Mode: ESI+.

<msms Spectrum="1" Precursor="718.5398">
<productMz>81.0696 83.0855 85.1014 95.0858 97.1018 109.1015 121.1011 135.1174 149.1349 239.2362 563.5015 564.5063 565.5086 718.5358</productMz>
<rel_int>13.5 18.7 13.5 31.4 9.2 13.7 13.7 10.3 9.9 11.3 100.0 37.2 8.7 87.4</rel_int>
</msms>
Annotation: The ion is C39H77NO8P+. Retention 1080 s.

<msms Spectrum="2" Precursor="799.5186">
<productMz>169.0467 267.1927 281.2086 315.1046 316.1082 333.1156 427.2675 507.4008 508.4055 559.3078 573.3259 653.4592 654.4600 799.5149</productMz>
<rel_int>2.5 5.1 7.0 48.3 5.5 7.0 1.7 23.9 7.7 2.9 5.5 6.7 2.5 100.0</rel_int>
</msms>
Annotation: Likely formula C41H76O13 ([M+Na]+, ion C41H76NaO13+). (p = 0.81). Retention 1081 s.
Assigned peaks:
169.0467: C6H10NaO4+
267.1927: C14H28NaO3+
281.2086: C15H30NaO3+
315.1046: C12H20NaO8+
333.1156: C12H22NaO9+
507.4008: C29H56NaO5+
559.3078: C26H48NaO11+
653.4592: C35H66NaO9+
799.5149: C41H76NaO13+ precursor

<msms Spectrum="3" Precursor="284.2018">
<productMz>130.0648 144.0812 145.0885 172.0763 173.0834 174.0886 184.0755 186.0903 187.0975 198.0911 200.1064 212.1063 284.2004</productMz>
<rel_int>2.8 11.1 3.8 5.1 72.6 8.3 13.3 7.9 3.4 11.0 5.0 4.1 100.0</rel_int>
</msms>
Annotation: [M+H]+ of C19H25NO; best candidate, uncertain: 3-methyl-2-[(E)-non-2-enyl]-1H-quinolin-4-one, CCCCCCC=CCc1[nH]c2ccccc2c(=O)c1C. Class: Quinolines and derivatives. (p = 0.62). Retention 1095 s.
Candidates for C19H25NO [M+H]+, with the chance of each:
3-methyl-2-[(E)-non-2-enyl]-1H-quinolin-4-one, CCCCCCC=CCc1[nH]c2ccccc2c(=O)c1C 62%
2-methyl-3-[(Z)-non-2-enyl]-1H-quinolin-4-one, CCCCCCC=CCc1c(C)[nH]c2ccccc2c1=O 6%
other 32%
Assigned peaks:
144.0812: C10H10N+
172.0763: C11H10NO+
173.0834: C11H11NO+•
184.0755: C12H10NO+
198.0911: C13H12NO+ (loss of C6H14)
200.1064: C13H14NO+ (loss of C6H12)
212.1063: C14H14NO+ (loss of C5H12)
284.2004: C19H26NO+ precursor

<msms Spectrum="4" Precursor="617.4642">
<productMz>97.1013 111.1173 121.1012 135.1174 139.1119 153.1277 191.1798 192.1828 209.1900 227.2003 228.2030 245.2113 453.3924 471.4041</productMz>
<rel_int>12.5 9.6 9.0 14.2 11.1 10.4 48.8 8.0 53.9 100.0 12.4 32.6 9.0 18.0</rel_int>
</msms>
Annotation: [M+H]+ of C34H64O9; a weak lead is CCCCCCCCCCCC(CC(=O)O)OC(=O)CC(CCCCCCCCCCC)OC1OC(C)C(O)C(O)C1O or something close to it. Class: Fatty Acyls. (p = 0.52). Retention 1101 s.
Candidates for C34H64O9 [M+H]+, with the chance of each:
CCCCCCCCCCCC(CC(=O)O)OC(=O)CC(CCCCCCCCCCC)OC1OC(C)C(O)C(O)C1O 40%
other 60%
Assigned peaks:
97.1013: C7H13+
111.1173: C8H15+
121.1012: C9H13+
135.1174: C10H15+
139.1119: C9H15O+
153.1277: C10H17O+
191.1798: C14H23+
209.1900: C14H25O+
227.2003: C14H27O2+
245.2113: C14H29O3+
471.4041: C28H55O5+

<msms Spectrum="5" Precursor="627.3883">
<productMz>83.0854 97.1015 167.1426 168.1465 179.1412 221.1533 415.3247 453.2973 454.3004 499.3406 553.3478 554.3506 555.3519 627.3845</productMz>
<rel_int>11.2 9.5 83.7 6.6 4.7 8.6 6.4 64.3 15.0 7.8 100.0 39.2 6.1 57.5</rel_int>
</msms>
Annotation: Likely formula C35H56O8 ([M+Na]+, ion C35H56NaO8+). (p = 0.85). Retention 1164 s.
Assigned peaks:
83.0854: C6H11+
97.1015: C7H13+
167.1426: C11H19O+
179.1412: C10H20NaO+
221.1533: C14H21O2+
453.2973: C27H42NaO4+
627.3845: C35H56NaO8+ precursor

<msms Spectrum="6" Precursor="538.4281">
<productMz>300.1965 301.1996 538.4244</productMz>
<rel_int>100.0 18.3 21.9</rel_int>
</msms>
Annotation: Best ion formula, uncertain: C35H56NO3+. (p = 0.67). Retention 1307 s.
Assigned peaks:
300.1965: C19H26NO2+
538.4244: C35H56NO3+ precursor

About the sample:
Organism: Burkholderia
Mass spectrometer: impact
Extract: ethyl acetate
Medium: LB
Time: 24 h
Strain: Burkholderia multivorans CF-1
Data set: Burkholderia trimethoprim LB
